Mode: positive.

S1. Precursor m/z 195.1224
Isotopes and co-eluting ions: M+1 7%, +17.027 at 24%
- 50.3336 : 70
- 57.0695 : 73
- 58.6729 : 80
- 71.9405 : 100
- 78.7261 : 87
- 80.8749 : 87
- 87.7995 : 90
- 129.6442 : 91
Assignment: Best ion formula, uncertain: C8H19O5+. Some main peaks are unassigned, so the spectrum may be mixed. RT 28.3 min. Energy setting: 53.

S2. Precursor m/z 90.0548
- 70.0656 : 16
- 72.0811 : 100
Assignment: Composition C3H8NO2+; not identified further. Some main peaks are unassigned, so the spectrum may be mixed. The spectrum may be mixed. RT 23.4 min. Energy setting: 53.

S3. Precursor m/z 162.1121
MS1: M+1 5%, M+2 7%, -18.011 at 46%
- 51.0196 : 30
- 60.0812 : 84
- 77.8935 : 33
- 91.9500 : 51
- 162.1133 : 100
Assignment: Composition C7H16NO3+; not identified further. RT 22.4 min. Energy setting: 53.

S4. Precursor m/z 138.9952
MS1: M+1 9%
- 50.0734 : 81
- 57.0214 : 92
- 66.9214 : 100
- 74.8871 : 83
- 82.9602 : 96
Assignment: Likely inorganic or metal-containing ion. (p = 0.65). RT 26.2 min. Energy setting: 53.

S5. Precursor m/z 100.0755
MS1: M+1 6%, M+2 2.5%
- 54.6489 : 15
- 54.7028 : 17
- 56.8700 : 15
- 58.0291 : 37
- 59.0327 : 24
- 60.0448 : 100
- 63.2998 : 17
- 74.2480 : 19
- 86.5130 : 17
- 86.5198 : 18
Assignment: Composition C5H10NO+; not identified further. Possibly formed in the source. Some main peaks are unassigned, so the spectrum may be mixed. RT 19.3 min. Energy setting: 53.

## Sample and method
Sample origin: Rattus norvegicus
Acquired on: Thermo Q Exactive Orbitrap
Treatment: vehicle (saline)
Health: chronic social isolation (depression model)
Material: serum
Time: 3 weeks treatment
This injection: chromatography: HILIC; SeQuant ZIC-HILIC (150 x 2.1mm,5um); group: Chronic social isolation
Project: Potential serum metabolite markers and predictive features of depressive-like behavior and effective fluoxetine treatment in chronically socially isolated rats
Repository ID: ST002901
